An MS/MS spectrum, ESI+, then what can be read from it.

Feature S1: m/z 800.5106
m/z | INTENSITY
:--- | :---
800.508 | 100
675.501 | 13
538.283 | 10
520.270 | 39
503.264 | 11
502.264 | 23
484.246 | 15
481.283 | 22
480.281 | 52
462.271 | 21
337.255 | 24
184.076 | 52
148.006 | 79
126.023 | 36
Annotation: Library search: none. Formula: undetermined. It comes off at 609 s.

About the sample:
Organism: Mus musculus
Instrument: maXis
Preparation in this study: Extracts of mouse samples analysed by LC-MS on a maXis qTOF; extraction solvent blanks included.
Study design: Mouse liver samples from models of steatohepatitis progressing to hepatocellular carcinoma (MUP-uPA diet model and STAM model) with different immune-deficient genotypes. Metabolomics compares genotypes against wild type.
Genotype: Cd8a knockout
Model: MUP-uPA
Data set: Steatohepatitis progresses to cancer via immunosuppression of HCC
Keywords: HCC, NAFLD, NASH
